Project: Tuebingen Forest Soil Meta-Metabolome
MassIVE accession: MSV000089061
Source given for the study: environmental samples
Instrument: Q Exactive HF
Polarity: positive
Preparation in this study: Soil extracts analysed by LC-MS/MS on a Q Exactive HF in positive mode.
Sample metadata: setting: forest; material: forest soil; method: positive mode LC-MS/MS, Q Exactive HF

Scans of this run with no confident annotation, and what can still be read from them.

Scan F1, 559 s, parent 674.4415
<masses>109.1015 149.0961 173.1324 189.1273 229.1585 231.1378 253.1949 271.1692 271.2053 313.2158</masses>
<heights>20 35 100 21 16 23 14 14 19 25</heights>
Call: Tentative formulas, best first: C42H60NO6+, score 0.56. Under C42H60NO6+: peaks explained: 313.2158 C21H29O2+, 271.2053 C19H27O+, 271.1692 C18H23O2+, 253.1949 C19H25+, 231.1378 C15H19O2+, 229.1585 C16H21O+, 189.1273 C13H17O+, 149.0961 C10H13O+, 109.1015 C8H13+.

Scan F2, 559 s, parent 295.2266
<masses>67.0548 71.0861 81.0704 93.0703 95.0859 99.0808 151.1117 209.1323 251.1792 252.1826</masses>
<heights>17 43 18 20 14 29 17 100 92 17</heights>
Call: The ion is C18H31O3+. Some main peaks are unassigned, so the spectrum may be mixed.

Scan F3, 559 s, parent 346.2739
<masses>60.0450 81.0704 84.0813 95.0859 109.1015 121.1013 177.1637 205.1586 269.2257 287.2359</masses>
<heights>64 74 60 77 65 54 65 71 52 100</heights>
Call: The ion is C22H36NO2+. Class: Prenol lipids. (p = 0.99).
Fragment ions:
  m/z 60.0450 C2H6NO+
  m/z 81.0704 C6H9+
  m/z 84.0813 C5H10N+
  m/z 95.0859 C7H11+
  m/z 109.1015 C8H13+
  m/z 177.1637 C13H21+ (loss of C9H15NO2)
  m/z 205.1586 C14H21O+ (loss of C8H15NO)
  m/z 269.2257 C20H29+ (loss of C2H7NO2)

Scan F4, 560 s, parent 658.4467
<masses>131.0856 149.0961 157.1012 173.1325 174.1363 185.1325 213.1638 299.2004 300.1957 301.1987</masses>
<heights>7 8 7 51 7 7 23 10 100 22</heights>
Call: Tentative formulas, best first: C42H60NO5+, score 0.51. Under C42H60NO5+: peaks explained: 300.1957 C19H26NO2+, 299.2004 C20H27O2+, 213.1638 C16H21+, 149.0961 C10H13O+.

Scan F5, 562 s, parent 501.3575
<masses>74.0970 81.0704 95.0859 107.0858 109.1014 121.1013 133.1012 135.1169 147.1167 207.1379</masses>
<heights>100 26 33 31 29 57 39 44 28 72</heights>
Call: The ion is C31H49O5+. (p = 1.00).
Fragment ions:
  m/z 81.0704 C6H9+
  m/z 95.0859 C7H11+
  m/z 107.0858 C8H11+
  m/z 109.1014 C8H13+
  m/z 207.1379 C13H19O2+

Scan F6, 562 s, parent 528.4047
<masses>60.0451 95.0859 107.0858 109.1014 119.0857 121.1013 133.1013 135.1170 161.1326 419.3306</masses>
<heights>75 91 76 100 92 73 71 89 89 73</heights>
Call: Best ion formula, uncertain: C33H54NO4+. (p = 0.69).
Fragment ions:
  m/z 60.0451 C2H6NO+
  m/z 95.0859 C7H11+
  m/z 107.0858 C8H11+
  m/z 109.1014 C8H13+
  m/z 119.0857 C9H11+
  m/z 419.3306 C30H43O+ (loss of C3H11NO3)

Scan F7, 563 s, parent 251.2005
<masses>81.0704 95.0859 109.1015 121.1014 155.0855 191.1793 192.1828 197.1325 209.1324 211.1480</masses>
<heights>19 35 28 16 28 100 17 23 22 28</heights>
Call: C16H27O2+; most likely C16H26O2 as [M+H]+. No structure assigned. (p = 0.74).
Fragment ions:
  m/z 81.0704 C6H9+ (loss of C10H18O2)
  m/z 95.0859 C7H11+ (loss of C9H16O2)
  m/z 109.1015 C8H13+ (loss of C8H14O2)
  m/z 191.1793 C14H23+ (loss of C2H4O2)
Possible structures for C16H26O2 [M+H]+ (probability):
  Sclareolide, CC1(C)CCCC2(C)C1CCC1(C)OC(=O)CC12, p=0.12
  CC1CCC2C(C)(C)CCCC23OC(=O)CC13C, p=0.07
  CC1CCC2C(C)(C)CCCC23CC(=O)OC13C, p=0.05
  CC1CC2C(C)(C)CCCC2(C)C2CC(=O)OC12, p=0.04
  something else, p=0.72

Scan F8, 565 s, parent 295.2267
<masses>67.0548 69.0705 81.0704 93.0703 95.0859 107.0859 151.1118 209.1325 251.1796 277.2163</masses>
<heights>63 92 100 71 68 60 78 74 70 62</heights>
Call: C18H31O3+; most likely C18H30O3 as [M+H]+. No structure assigned. Class: Fatty Acyls. (p = 0.78).
Fragment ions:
  m/z 67.0548 C5H7+
  m/z 69.0705 C5H9+
  m/z 81.0704 C6H9+
  m/z 93.0703 C7H9+
  m/z 95.0859 C7H11+
  m/z 107.0859 C8H11+ (loss of C10H20O3)
  m/z 151.1118 C10H15O+ (loss of C8H16O2)
  m/z 277.2163 C18H29O2+ (loss of H2O)

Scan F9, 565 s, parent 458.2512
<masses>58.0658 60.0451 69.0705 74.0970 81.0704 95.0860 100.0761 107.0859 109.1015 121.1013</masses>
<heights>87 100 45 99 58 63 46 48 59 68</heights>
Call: Best ion formula, uncertain: C24H37NNaO6+. This ion alone may not settle the call. (p = 0.77).
Fragment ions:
  m/z 58.0658 C3H8N+
  m/z 60.0451 C2H6NO+
  m/z 69.0705 C5H9+
  m/z 74.0970 C4H12N+
  m/z 81.0704 C6H9+
  m/z 95.0860 C7H11+
  m/z 100.0761 C5H10NO+
  m/z 107.0859 C8H11+
  m/z 109.1015 C8H13+

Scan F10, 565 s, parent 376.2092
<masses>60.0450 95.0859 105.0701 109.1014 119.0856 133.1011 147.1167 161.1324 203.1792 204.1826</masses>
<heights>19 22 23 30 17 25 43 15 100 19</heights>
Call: Fragments with one fitting formula: 119.0856 C9H11+, 109.1014 C8H13+, 105.0701 C8H9+, 95.0859 C7H11+. Tentative formulas, best first: C25H30NS+, score 0.21; C19H31NNaO5+, score 0.09.

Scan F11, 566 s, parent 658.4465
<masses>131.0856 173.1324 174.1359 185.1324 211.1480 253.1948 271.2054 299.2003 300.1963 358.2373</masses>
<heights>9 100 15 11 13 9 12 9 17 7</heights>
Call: Tentative formulas, best first: C42H60NO5+, score 0.54. Under C42H60NO5+: peaks explained: 358.2373 C22H32NO3+, 300.1963 C19H26NO2+, 299.2003 C20H27O2+, 271.2054 C19H27O+, 253.1948 C19H25+, 211.1480 C16H19+.

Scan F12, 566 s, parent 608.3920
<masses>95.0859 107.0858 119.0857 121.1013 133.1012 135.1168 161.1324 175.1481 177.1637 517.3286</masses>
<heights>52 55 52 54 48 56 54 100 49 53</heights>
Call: Losses from the precursor: C3H9NO2 to 517.3286. Tentative formulas, best first: C30H59NO9P+, score 0.66. If right, neutral C30H58NO9P, [M+H]+. Under C30H59NO9P+: fragment formulas: 517.3286 C27H50O7P+, 177.1637 C13H21+, 175.1481 C13H19+, 119.0857 C9H11+, 107.0858 C8H11+, 95.0859 C7H11+.

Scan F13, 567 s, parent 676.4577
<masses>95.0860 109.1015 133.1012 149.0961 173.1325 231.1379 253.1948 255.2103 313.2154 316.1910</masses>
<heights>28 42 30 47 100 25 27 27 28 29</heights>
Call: Fragments with one fitting formula: 149.0961 C10H13O+, 109.1015 C8H13+, 95.0860 C7H11+. Tentative formulas, best first: C42H62NO6+, score 0.24.

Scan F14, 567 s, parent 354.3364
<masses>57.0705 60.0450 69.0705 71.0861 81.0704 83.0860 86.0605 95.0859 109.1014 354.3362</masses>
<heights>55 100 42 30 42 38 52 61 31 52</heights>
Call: C22H44NO2+; most likely C22H43NO2 as [M+H]+. No structure assigned. (p = 0.79).
Fragment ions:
  m/z 57.0705 C4H9+
  m/z 60.0450 C2H6NO+
  m/z 69.0705 C5H9+
  m/z 71.0861 C5H11+
  m/z 81.0704 C6H9+
  m/z 83.0860 C6H11+
  m/z 86.0605 C4H8NO+
  m/z 95.0859 C7H11+
  m/z 109.1014 C8H13+
  m/z 354.3362 C22H44NO2+ precursor

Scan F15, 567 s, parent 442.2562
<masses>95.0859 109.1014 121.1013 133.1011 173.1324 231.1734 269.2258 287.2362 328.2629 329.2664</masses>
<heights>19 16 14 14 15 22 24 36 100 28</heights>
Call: Fragments with one fitting formula: 109.1014 C8H13+, 95.0859 C7H11+.

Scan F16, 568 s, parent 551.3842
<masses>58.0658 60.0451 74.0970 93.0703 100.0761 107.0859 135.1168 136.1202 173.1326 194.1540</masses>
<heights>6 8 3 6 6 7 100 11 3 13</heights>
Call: Fragments with one fitting formula: 107.0859 C8H11+, 100.0761 C5H10NO+, 93.0703 C7H9+. Tentative formulas, best first: C34H51N2O4+, score 0.49.

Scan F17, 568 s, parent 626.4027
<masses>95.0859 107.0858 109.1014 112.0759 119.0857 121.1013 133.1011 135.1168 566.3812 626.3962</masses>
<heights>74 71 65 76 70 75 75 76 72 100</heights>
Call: Fragments with one fitting formula: 119.0857 C9H11+, 112.0759 C6H10NO+, 109.1014 C8H13+, 107.0858 C8H11+, 95.0859 C7H11+. Tentative formulas, best first: C30H61NO10P+, score 0.38.

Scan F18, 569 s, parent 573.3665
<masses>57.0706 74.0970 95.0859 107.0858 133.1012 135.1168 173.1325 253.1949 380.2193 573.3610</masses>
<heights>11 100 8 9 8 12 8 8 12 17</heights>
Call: Fragments with one fitting formula: 107.0858 C8H11+, 95.0859 C7H11+.

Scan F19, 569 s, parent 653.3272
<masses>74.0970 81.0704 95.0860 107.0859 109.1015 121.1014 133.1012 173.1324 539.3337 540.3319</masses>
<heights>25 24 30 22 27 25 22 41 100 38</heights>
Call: Fragments with one fitting formula: 109.1015 C8H13+, 107.0859 C8H11+, 95.0860 C7H11+, 81.0704 C6H9+.

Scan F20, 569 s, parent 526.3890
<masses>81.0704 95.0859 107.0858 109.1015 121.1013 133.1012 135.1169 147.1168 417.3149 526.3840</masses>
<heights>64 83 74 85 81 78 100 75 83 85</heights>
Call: Tentative formulas, best first: C33H52NO4+, score 0.87. Under C33H52NO4+: main product ions: 417.3149 C30H41O+, 109.1015 C8H13+, 107.0858 C8H11+, 95.0859 C7H11+, 81.0704 C6H9+.

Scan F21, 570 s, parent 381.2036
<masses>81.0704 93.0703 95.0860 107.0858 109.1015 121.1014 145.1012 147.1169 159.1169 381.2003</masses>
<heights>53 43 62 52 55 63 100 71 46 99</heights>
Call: Fragments with one fitting formula: 109.1015 C8H13+, 107.0858 C8H11+, 95.0860 C7H11+, 93.0703 C7H9+, 81.0704 C6H9+.

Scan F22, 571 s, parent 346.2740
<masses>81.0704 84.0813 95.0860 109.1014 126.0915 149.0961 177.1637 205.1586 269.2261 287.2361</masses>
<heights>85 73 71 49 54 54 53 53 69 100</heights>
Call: The ion is C22H36NO2+. Class: Prenol lipids. (p = 0.99).
Fragment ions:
  m/z 81.0704 C6H9+
  m/z 84.0813 C5H10N+
  m/z 95.0860 C7H11+
  m/z 109.1014 C8H13+
  m/z 126.0915 C7H12NO+
  m/z 149.0961 C10H13O+ (loss of C12H23NO)
  m/z 177.1637 C13H21+ (loss of C9H15NO2)
  m/z 205.1586 C14H21O+ (loss of C8H15NO)
  m/z 269.2261 C20H29+ (loss of C2H7NO2)

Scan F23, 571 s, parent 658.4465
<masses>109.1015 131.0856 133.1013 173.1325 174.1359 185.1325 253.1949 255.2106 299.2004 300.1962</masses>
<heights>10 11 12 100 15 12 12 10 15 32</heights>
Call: Tentative formulas, best first: C42H60NO5+, score 0.53. Under C42H60NO5+: main product ions: 300.1962 C19H26NO2+, 299.2004 C20H27O2+, 255.2106 C19H27+, 253.1949 C19H25+, 109.1015 C8H13+.

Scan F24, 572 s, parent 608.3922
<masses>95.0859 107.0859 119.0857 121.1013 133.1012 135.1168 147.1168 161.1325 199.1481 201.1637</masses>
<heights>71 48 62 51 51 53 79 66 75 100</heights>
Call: Best ion formula, uncertain: C35H55NNaO6+. This ion alone may not settle the call. (p = 0.65).
Fragment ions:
  m/z 95.0859 C7H11+
  m/z 107.0859 C8H11+
  m/z 119.0857 C9H11+
  m/z 199.1481 C15H19+
  m/z 201.1637 C15H21+

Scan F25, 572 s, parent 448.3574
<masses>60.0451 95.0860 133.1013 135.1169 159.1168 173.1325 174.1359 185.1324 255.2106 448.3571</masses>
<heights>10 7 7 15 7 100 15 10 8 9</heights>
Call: Tentative formulas, best first: C31H46NO+, score 0.76. If right, neutral C31H45NO, [M+H]+. Under C31H46NO+: fragments: 255.2106 C19H27+, 95.0860 C7H11+, 60.0451 C2H6NO+.

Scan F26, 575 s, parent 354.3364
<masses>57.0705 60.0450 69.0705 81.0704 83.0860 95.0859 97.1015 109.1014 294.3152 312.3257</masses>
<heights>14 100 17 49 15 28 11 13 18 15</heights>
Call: C22H44NO2+; most likely C22H43NO2 as [M+H]+. No structure assigned. (p = 0.81).
Fragment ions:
  m/z 57.0705 C4H9+
  m/z 60.0450 C2H6NO+
  m/z 69.0705 C5H9+
  m/z 81.0704 C6H9+
  m/z 83.0860 C6H11+
  m/z 95.0859 C7H11+
  m/z 97.1015 C7H13+
  m/z 109.1014 C8H13+
  m/z 294.3152 C20H40N+ (loss of C2H4O2)
  m/z 312.3257 C20H42NO+ (loss of C2H2O)

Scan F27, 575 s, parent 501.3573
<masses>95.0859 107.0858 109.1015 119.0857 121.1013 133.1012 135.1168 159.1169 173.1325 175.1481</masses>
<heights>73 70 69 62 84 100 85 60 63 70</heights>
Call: C31H49O5+; most likely C31H48O5 as [M+H]+. No structure assigned. (p = 0.81).
Fragment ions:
  m/z 95.0859 C7H11+
  m/z 107.0858 C8H11+
  m/z 109.1015 C8H13+
  m/z 119.0857 C9H11+
  m/z 175.1481 C13H19+

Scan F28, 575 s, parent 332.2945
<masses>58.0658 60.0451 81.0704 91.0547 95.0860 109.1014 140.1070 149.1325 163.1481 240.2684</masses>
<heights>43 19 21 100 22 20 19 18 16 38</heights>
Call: C22H38NO+; most likely C22H37NO as [M+H]+. No structure assigned. (p = 0.85).
Fragment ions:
  m/z 58.0658 C3H8N+
  m/z 60.0451 C2H6NO+
  m/z 81.0704 C6H9+
  m/z 91.0547 C7H7+
  m/z 95.0860 C7H11+
  m/z 109.1014 C8H13+
  m/z 140.1070 C8H14NO+ (loss of C14H24)
  m/z 163.1481 C12H19+ (loss of C10H19NO)
  m/z 240.2684 C16H34N+ (loss of C6H4O)

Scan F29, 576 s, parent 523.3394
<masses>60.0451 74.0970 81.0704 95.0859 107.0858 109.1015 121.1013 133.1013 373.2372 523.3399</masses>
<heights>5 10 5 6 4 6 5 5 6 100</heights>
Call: The ion is C31H48NaO5+. This ion alone may not settle the call. (p = 0.91).
Fragment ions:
  m/z 81.0704 C6H9+
  m/z 95.0859 C7H11+
  m/z 107.0858 C8H11+
  m/z 109.1015 C8H13+
  m/z 373.2372 C23H33O4+ (loss of C8H15NaO)
  m/z 523.3399 C31H48NaO5+ precursor

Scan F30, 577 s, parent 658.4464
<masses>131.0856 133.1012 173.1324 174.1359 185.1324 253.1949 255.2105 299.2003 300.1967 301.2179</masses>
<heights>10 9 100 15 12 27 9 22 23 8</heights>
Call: Tentative formulas, best first: C42H60NO5+, score 0.52. Under C42H60NO5+: fragments: 300.1967 C19H26NO2+, 299.2003 C20H27O2+, 255.2105 C19H27+, 253.1949 C19H25+.

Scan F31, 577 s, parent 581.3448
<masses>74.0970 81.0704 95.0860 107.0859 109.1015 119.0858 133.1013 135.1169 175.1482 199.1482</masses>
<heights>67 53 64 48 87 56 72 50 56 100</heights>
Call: Fragments with one fitting formula: 119.0858 C9H11+, 109.1015 C8H13+, 107.0859 C8H11+, 95.0860 C7H11+.

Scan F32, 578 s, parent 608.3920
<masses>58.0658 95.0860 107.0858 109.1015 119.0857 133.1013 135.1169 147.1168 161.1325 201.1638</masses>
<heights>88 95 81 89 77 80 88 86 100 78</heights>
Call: Best ion formula, uncertain: C35H55NNaO6+. This ion alone may not settle the call. (p = 0.64).
Fragment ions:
  m/z 58.0658 C3H8N+
  m/z 95.0860 C7H11+
  m/z 107.0858 C8H11+
  m/z 109.1015 C8H13+
  m/z 119.0857 C9H11+
  m/z 201.1638 C15H21+

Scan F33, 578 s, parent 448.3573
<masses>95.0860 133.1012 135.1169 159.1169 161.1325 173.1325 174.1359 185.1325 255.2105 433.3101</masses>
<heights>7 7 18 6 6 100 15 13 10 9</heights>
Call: Tentative formulas, best first: C31H46NO+, score 0.77. If right, neutral C31H45NO, [M+H]+. Under C31H46NO+: assigned ions: 255.2105 C19H27+, 95.0860 C7H11+.

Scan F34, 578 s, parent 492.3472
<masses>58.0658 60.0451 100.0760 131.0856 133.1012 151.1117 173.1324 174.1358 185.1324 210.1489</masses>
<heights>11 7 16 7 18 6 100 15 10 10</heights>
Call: Best ion formula, uncertain: C32H46NO3+. This ion alone may not settle the call. (p = 0.81).
Fragment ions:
  m/z 58.0658 C3H8N+
  m/z 60.0451 C2H6NO+
  m/z 100.0760 C5H10NO+
  m/z 151.1117 C10H15O+
  m/z 210.1489 C12H20NO2+
